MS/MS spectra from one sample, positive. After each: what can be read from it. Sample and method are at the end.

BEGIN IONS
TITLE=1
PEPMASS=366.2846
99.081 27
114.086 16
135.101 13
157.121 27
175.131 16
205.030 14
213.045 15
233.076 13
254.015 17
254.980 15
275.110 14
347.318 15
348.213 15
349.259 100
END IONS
Precursor loses NH3 to 349.259. Best ion formula, uncertain: C18H40NO6+. tR 2.6 min.

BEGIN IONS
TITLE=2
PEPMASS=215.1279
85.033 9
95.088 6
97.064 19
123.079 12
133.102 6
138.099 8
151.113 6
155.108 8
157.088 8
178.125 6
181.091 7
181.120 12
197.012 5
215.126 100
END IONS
Precursor loses CH2O2 + H2O to 151.113. Best ion formula, uncertain: C11H19O4+. This scan alone may not settle the call. tR 2.7 min.

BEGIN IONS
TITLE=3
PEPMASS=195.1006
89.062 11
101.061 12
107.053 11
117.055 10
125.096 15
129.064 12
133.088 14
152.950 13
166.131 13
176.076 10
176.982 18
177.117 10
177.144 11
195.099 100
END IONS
No confident match or formula. tR 2.8 min.

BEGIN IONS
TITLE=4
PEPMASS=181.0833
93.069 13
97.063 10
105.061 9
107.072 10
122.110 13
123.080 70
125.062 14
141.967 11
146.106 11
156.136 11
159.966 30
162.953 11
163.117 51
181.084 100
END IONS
Best ion formula, uncertain: C8H14NaO3+. This spectrum alone may not be enough to confirm it. tR 2.8 min.

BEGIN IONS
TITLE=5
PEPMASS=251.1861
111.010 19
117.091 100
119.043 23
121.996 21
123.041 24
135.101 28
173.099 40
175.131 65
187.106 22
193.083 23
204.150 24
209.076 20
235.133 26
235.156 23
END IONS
Best ion formula, uncertain: C12H27O5+. This scan alone may not settle the call. tR 2.9 min.

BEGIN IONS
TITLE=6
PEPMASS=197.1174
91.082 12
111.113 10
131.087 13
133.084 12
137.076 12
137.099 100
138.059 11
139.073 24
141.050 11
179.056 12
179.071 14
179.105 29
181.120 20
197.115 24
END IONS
Best ion formula, uncertain: C11H17O3+. This spectrum alone may not be enough to confirm it. Some main peaks are unassigned, so the spectrum may be mixed. tR 3.0 min.

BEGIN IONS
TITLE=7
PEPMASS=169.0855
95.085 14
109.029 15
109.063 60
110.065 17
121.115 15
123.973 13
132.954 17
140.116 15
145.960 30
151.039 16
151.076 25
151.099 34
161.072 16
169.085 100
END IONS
Precursor loses H2O to 151.076, C2H2O3 to 95.085. Best ion formula, uncertain: C9H13O3+. Some main peaks are unassigned, so the spectrum may be mixed. tR 3.0 min.

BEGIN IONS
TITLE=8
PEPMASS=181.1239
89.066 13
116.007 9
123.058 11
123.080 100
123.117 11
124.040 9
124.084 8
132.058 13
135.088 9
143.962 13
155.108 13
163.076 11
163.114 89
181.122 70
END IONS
Precursor loses H2O to 163.114. By mass alone: 155.108 C9H15O2+, 123.117 C9H15+. tR 3.1 min.

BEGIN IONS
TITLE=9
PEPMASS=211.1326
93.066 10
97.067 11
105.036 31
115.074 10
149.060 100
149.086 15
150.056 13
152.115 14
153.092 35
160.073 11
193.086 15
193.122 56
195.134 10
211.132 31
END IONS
Precursor loses H2O to 193.122. Ion C12H19O3+, likely [M+H]+ of C12H18O3; structure open. Confidence 0.80. tR 3.1 min.

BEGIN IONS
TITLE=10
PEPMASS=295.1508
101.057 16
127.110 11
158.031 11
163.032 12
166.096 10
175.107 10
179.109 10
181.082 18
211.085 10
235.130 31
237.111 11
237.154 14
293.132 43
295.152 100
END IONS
Precursor loses C2H4O2 to 235.130. tR 3.3 min.

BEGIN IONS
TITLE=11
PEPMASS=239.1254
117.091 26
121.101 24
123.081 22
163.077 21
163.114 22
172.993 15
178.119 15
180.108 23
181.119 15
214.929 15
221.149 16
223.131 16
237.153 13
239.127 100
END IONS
Best ion formula, uncertain: C13H19O4+. This spectrum alone may not be enough to confirm it. tR 3.4 min.

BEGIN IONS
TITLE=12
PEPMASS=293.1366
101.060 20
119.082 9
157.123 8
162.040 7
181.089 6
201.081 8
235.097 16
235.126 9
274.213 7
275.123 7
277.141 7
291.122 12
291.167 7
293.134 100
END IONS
Best ion formula, uncertain: C14H22NaO5+. This spectrum alone may not be enough to confirm it. tR 3.4 min.

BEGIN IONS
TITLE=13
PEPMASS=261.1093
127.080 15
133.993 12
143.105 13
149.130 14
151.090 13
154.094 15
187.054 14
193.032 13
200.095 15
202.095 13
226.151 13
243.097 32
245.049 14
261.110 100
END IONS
Best ion formula, uncertain: C13H18NaO4+. Some main peaks are unassigned, so the spectrum may be mixed. tR 3.5 min.

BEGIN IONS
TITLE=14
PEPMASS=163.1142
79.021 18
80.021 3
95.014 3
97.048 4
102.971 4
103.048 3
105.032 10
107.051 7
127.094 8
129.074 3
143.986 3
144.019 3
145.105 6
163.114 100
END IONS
Precursor loses 2 H2O to 127.094, C4H8 to 107.051. tR 3.5 min.

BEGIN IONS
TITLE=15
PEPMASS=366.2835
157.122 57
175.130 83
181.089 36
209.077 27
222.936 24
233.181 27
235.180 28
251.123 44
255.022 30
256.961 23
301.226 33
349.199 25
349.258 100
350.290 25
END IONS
Precursor loses NH3 to 349.258. tR 3.5 min.

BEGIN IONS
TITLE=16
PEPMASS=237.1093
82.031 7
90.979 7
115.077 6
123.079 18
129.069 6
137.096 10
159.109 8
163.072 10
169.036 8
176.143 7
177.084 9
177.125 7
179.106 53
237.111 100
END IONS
Best ion formula, uncertain: C11H18NaO4+. Confidence 0.58. tR 3.6 min.

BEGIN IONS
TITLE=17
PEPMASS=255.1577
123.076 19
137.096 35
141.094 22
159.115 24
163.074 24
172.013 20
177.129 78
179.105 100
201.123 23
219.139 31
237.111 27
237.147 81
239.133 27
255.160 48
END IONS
Precursor loses H2O to 237.147. Best ion formula, uncertain: C14H23O4+. tR 3.7 min.

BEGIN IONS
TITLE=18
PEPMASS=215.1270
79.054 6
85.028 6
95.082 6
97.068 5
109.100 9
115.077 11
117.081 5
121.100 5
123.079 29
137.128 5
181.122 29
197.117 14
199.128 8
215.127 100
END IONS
Precursor loses H2O to 197.117. Best ion formula, uncertain: C11H19O4+. tR 3.7 min.

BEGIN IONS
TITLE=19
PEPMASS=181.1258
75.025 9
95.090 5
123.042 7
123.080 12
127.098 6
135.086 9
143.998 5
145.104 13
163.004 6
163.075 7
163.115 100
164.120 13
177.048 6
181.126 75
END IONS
Precursor loses H2O to 163.115, 2 H2O to 145.104. tR 3.8 min.

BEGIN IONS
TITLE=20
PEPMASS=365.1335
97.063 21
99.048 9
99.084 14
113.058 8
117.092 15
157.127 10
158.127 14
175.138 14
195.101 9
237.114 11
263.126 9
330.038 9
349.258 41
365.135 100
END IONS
By mass alone: 117.092 C6H13O2+. tR 3.9 min.

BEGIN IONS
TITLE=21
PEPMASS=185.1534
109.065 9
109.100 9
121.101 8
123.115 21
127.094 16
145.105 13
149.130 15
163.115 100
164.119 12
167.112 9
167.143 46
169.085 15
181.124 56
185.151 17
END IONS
Precursor loses H2O to 167.143. Ion C11H21O2+, likely [M+H]+ of C11H20O2; structure open. Some main peaks are unassigned, so the spectrum may be mixed. tR 4.0 min.

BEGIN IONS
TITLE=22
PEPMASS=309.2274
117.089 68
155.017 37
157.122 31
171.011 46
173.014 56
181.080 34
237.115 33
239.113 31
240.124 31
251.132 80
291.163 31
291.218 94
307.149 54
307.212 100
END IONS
Precursor loses H2O to 291.218. tR 4.1 min.

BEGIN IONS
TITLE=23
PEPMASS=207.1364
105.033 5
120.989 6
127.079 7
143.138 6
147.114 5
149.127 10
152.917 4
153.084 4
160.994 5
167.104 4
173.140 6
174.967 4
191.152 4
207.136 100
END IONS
Precursor loses C2H4O2 to 147.114. Best ion formula, uncertain: C11H20NaO2+. This ion alone may not settle the call. tR 4.1 min.

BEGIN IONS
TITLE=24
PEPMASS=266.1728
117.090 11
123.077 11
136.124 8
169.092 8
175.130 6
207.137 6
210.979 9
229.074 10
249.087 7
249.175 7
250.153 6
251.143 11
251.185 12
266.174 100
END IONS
The ion is C13H25NNaO3+. This ion alone may not settle the call. tR 4.3 min.

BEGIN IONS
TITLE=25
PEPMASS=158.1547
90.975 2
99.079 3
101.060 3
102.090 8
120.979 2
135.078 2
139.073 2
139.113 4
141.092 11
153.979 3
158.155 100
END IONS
Best ion formula, uncertain: C9H20NO+. This scan alone may not settle the call. tR 4.3 min.

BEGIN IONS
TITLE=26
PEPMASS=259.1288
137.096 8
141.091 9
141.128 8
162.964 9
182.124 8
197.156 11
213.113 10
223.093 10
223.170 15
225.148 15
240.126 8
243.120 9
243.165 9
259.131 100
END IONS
The ion is C14H20NaO3+. This ion alone may not settle the call. tR 4.5 min.

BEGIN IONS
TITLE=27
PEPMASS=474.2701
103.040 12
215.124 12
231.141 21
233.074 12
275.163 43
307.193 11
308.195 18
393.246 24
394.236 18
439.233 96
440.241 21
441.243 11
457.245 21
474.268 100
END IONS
Precursor loses NH3 to 457.245, H2O + NH3 to 439.233. tR 4.5 min.

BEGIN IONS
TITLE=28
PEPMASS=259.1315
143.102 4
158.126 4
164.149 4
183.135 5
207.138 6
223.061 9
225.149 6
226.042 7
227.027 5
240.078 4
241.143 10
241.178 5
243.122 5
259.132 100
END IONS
The ion is C14H20NaO3+. This ion alone may not settle the call. tR 4.5 min.

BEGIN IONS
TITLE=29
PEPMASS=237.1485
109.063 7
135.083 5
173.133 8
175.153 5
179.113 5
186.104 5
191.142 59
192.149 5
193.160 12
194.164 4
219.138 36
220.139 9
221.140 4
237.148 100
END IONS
Precursor loses H2O to 219.138, CH2O2 to 191.142, CH2O2 + H2O to 173.133. Ion C14H21O3+, likely [M+H]+ of C14H20O3; structure open. Confidence 0.78. tR 4.6 min.

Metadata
Instrument: maXis
Run type: blank
Dataset: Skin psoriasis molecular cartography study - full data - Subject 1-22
Tags: Skin, Psoriasis
Accession: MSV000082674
